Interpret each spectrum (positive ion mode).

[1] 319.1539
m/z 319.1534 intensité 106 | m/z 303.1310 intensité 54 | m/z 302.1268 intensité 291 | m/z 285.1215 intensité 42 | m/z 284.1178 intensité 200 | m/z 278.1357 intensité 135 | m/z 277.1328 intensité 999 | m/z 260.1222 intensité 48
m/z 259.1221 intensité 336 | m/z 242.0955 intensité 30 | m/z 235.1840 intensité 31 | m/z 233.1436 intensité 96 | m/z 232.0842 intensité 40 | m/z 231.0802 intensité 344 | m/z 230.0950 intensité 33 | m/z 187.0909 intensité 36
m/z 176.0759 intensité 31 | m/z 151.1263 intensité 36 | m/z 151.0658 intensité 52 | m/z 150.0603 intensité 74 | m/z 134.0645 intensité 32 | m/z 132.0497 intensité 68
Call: Ion formula probably C14H19N6O3+. A better scan would help confirm this. Much of the strong signal is not assigned to this ion. Retention time: 170 s.

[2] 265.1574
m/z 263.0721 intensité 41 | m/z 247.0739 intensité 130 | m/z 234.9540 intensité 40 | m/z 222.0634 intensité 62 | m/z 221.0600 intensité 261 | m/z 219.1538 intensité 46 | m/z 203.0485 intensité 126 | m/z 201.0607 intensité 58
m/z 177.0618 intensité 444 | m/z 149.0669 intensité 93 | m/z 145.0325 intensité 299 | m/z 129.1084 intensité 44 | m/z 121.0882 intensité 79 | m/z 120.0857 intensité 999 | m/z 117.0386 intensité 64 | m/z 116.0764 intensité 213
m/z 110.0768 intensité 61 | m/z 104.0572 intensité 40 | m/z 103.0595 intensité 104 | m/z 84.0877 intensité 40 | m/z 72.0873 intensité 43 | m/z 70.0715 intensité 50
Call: Ion C14H21N2O3+, likely [M+H]+ of C14H20N2O3; structure open. Much of the strong signal is not assigned to this ion. Retention time: 170 s.

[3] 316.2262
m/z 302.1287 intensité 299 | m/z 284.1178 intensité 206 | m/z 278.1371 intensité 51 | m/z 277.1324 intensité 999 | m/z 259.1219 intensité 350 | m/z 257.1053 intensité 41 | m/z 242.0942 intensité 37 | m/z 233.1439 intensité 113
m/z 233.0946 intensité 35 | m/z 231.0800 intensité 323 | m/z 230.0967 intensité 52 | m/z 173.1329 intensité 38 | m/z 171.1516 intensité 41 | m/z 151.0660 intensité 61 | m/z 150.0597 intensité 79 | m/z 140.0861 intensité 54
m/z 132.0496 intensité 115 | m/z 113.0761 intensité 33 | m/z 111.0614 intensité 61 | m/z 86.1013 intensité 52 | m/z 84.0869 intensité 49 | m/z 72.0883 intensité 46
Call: Ion formula probably C15H30N3O4+. A better scan would help confirm this. Much of the strong signal is not assigned to this ion. Retention time: 171 s.

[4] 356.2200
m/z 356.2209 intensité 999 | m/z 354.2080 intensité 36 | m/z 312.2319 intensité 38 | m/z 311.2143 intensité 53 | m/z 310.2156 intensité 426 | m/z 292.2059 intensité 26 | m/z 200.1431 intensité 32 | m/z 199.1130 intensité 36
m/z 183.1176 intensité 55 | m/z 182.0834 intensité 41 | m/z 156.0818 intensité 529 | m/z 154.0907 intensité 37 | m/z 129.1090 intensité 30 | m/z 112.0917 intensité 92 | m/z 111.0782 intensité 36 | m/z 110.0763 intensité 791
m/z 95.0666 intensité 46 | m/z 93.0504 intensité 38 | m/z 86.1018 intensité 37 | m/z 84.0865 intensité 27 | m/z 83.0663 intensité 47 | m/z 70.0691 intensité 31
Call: Ion C17H30N3O5+, likely [M+H]+ of C17H29N3O5; structure open. Likely class: Carboxylic acids and derivatives. A better scan would help confirm this. (p = 0.82). Retention time: 172 s.
Peak formulas, by exact mass: 356.2209 = C17H30N3O5+ (precursor); 310.2156 = C16H28N3O3+; 199.1130 = C14H15O+; 183.1176 = C14H15+; 156.0818 = C11H10N+

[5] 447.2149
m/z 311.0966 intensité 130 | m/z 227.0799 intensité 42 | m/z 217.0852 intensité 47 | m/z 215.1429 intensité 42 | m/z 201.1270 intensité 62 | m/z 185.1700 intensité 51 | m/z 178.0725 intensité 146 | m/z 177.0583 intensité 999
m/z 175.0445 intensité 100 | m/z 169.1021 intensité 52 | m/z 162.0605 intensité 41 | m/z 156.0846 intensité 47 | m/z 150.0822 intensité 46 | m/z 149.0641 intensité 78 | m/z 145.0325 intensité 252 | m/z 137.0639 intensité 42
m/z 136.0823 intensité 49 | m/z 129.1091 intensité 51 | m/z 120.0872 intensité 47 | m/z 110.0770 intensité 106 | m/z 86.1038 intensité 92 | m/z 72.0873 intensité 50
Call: Ion formula probably C23H31N2O7+. (p = 0.61). Retention time: 174 s.
Peak formulas, by exact mass: 178.0725 = C6H12NO5+; 177.0583 = C13H7N+•; 169.1021 = C13H13+

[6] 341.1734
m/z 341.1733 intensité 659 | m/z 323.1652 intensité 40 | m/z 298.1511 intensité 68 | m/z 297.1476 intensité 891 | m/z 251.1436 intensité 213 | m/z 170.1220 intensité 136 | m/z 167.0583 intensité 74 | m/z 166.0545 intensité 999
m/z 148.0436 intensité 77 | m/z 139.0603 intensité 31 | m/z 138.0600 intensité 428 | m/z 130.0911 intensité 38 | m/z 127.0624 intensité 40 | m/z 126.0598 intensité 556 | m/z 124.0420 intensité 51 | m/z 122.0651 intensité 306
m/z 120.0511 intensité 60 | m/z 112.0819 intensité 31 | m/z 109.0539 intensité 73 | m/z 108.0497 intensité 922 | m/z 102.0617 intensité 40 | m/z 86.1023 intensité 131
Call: Likely metal adduct ion. (p = 0.56). Retention time: 177 s.

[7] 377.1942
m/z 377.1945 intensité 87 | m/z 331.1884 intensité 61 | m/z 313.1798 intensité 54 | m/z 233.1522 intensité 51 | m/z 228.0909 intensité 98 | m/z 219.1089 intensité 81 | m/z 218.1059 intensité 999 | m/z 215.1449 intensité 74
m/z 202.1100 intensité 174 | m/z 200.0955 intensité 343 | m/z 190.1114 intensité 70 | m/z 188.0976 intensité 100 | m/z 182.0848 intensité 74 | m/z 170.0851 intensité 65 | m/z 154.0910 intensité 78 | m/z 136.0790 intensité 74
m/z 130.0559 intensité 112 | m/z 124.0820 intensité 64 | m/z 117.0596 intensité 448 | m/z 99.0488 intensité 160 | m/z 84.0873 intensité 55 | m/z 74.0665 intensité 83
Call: Ion formula C16H29N2O8+; adduct and structure open. A better scan would help confirm this. Much of the strong signal is not assigned to this ion. Retention time: 177 s.

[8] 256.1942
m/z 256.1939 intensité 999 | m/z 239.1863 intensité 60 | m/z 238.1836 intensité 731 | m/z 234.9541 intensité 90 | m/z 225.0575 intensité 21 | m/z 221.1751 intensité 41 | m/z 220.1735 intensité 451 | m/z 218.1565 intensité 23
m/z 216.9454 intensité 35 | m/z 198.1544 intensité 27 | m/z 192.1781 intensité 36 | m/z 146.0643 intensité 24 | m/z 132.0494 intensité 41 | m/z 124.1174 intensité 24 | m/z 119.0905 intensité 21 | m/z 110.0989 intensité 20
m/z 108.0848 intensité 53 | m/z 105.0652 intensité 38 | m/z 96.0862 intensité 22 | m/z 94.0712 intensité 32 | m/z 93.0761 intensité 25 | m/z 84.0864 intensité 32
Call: Mass differences fit H2O to 238.1836, 2 H2O to 220.1735. Retention time: 178 s.

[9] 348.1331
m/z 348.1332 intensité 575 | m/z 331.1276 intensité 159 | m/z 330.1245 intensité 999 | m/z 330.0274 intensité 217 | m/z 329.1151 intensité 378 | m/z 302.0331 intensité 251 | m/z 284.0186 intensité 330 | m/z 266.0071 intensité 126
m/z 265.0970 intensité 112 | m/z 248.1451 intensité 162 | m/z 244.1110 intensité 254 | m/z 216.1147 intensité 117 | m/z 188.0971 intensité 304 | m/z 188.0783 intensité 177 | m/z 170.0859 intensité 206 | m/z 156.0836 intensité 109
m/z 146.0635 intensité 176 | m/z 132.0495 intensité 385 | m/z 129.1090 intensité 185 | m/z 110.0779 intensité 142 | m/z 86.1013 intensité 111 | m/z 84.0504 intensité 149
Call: Candidate ion formulas, none certain: C18H17F3N3O+ (44% of fragment height). Retention time: 179 s.

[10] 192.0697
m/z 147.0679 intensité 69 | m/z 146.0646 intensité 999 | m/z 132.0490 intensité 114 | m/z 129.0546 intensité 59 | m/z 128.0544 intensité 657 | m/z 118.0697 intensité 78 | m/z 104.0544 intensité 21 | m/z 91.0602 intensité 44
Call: Tentatively N-acetyl-dl-methionine, CSCCC(NC(C)=O)C(=O)O (C7H13NO3S, [M+H]+). Likely class: Carboxylic acids and derivatives. (p = 0.52). Retention time: 181 s.
Peak formulas, by exact mass: 146.0646 = C6H12NOS+; 132.0490 = C5H10NOS+; 129.0546 = C6H9O3+; 128.0544 = C6H10NS+; 118.0697 = C5H12NS+
Possible structures for C7H13NO3S [M+H]+ (probability): N-acetyl-dl-methionine, CSCCC(NC(C)=O)C(=O)O 0.52; CC(=O)CNC(CCS)C(=O)O 0.05; none of these 0.43

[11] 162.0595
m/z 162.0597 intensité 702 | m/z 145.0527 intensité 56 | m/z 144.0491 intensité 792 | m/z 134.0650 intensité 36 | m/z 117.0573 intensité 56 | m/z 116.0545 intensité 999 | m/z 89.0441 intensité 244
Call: Ion formula C6H12NO2S+; adduct and structure open. A better scan would help confirm this. (p = 0.96). Retention time: 184 s.
Peak formulas, by exact mass: 162.0597 = C6H12NO2S+ (precursor); 144.0491 = C6H10NOS+; 116.0545 = C5H10NS+

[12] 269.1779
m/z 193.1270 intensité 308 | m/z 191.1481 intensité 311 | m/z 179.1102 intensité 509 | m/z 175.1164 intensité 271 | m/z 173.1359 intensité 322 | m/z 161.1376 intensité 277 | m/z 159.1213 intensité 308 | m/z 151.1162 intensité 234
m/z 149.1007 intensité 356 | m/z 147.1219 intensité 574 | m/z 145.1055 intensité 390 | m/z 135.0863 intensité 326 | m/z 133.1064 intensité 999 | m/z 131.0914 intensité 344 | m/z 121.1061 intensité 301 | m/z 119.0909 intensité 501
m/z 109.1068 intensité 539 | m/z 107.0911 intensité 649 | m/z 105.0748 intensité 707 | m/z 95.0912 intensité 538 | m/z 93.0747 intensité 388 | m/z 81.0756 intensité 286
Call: Ion formula probably C15H25O4+. A better scan would help confirm this. Much of the strong signal is not assigned to this ion. Retention time: 186 s.

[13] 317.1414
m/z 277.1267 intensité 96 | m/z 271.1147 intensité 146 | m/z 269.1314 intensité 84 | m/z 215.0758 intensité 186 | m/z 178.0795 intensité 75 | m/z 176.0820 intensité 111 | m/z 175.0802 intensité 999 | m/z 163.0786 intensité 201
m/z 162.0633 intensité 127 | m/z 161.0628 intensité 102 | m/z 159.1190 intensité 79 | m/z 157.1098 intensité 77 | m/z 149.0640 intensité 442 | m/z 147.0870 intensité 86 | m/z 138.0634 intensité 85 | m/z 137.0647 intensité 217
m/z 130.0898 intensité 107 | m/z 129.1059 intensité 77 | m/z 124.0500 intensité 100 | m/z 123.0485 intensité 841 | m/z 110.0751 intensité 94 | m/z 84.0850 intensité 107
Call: Ion formula probably C18H21O5+. A better scan would help confirm this. Much of the strong signal is not assigned to this ion. Retention time: 188 s.

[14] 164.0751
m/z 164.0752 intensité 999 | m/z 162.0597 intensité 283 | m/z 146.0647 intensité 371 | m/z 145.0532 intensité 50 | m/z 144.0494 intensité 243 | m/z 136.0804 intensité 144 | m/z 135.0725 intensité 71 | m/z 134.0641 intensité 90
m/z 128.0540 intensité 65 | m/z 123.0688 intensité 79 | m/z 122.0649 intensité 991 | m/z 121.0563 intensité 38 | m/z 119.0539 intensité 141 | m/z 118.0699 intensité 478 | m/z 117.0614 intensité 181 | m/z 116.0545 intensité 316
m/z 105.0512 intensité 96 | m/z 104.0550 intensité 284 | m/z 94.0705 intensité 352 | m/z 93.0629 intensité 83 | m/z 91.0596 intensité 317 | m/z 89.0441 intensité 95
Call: Ion formula probably C6H14NO2S+. A better scan would help confirm this. (p = 0.88). Retention time: 191 s.
Peak formulas, by exact mass: 164.0752 = C6H14NO2S+ (precursor); 146.0647 = C6H12NOS+; 136.0804 = C5H14NOS+; 134.0641 = C5H12NOS+; 128.0540 = C6H10NS+; 122.0649 = C4H12NOS+; 119.0539 = C5H11OS+; 118.0699 = C5H12NS+; 116.0545 = C5H10NS+

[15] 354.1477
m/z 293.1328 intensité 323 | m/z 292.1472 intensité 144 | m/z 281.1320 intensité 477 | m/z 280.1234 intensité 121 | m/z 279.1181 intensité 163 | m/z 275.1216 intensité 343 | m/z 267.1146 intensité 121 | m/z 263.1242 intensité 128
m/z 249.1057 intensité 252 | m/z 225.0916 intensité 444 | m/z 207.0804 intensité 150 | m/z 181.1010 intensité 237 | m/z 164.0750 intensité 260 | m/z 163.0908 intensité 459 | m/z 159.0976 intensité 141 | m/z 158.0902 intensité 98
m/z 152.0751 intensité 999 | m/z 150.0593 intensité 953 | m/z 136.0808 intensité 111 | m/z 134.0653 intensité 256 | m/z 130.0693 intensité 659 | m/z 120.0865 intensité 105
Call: Unassigned. Retention time: 191 s.

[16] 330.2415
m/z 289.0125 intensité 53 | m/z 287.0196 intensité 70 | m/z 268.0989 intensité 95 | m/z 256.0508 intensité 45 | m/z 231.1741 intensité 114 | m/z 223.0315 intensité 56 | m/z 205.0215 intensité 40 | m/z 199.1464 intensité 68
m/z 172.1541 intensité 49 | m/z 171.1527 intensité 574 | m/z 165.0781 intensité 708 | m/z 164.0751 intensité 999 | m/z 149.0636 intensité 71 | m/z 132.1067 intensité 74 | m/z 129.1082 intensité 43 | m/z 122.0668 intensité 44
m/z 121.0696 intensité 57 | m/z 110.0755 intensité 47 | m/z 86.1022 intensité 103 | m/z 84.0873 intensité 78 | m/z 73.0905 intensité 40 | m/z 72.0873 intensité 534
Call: Ion C16H32N3O4+, likely [M+H]+ of C16H31N3O4; structure open. Much of the strong signal is not assigned to this ion. Retention time: 194 s.

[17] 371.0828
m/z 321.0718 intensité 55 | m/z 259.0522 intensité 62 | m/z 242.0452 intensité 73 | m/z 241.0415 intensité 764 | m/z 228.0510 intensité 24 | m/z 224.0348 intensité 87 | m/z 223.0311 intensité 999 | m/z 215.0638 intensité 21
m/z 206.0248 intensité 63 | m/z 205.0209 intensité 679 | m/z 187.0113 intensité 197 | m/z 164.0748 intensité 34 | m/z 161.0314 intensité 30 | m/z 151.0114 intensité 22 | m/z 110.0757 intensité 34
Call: Likely metal adduct ion. A better scan would help confirm this. (p = 0.77). Retention time: 194 s.

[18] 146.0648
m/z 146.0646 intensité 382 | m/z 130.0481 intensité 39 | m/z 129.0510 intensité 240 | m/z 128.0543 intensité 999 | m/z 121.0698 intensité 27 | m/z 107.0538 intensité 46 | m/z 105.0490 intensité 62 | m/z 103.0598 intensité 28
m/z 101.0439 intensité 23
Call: Ion C6H12NOS+, likely [M+H]+ of C6H11NOS; structure open. A better scan would help confirm this. (p = 0.79). Retention time: 198 s.
Peak formulas, by exact mass: 146.0646 = C6H12NOS+ (precursor); 128.0543 = C6H10NS+; 107.0538 = C4H11OS+

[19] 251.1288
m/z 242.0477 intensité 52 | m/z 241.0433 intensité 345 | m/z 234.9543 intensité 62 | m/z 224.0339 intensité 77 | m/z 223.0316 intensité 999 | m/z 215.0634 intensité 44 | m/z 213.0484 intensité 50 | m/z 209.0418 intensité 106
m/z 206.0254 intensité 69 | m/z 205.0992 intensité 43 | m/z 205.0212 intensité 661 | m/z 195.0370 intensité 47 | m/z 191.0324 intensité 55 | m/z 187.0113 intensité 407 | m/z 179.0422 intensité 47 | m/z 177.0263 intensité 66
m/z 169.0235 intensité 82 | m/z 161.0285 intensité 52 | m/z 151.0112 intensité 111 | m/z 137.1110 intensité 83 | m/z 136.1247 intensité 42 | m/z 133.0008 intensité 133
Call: Ion formula probably C14H19O4+. May be an in-source fragment. Much of the strong signal is not assigned to this ion. Retention time: 198 s.

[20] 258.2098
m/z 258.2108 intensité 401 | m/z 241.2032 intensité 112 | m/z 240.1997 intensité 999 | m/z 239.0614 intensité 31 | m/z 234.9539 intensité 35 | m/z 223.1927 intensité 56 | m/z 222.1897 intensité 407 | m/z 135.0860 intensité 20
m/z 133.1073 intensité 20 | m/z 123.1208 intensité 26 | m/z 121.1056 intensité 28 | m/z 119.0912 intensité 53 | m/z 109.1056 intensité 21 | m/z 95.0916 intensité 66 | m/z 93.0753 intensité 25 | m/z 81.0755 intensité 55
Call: Mass differences fit H2O to 240.1997, 2 H2O to 222.1897. Retention time: 200 s.

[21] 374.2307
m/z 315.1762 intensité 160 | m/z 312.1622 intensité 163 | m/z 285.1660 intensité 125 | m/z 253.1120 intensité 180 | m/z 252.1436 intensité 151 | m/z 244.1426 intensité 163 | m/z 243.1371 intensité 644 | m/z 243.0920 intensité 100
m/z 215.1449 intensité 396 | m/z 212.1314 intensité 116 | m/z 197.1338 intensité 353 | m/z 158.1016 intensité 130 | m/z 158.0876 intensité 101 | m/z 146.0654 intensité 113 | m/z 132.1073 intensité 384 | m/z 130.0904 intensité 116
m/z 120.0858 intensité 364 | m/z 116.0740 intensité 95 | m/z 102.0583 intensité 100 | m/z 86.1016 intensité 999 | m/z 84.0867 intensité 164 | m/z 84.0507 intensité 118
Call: Ion formula probably C17H32N3O6+. Retention time: 205 s.

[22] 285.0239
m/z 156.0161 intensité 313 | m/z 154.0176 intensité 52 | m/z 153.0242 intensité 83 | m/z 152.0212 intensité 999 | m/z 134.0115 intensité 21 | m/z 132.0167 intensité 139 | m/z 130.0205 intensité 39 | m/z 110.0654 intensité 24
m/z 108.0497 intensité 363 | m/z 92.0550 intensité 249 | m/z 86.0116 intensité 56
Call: Ion formula probably C10H10ClN4O2S+. A better scan would help confirm this. Much of the strong signal is not assigned to this ion. Retention time: 206 s.

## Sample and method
Organism or sample type: Mus musculus
Instrument: impact
Study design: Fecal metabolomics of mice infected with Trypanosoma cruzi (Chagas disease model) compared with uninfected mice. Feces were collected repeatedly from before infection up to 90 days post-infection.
Time: day 90 post-infection
Latitude and longitude as deposited: 32.84 N, 117.26 W
Extract: 50% methanol
Health: Chagas disease (infected)
Method: LC-MS C18 positive ESI, maXis Impact
Material: feces
Infection phase: post
Treatment: Trypanosoma cruzi infection (CL+Luc)
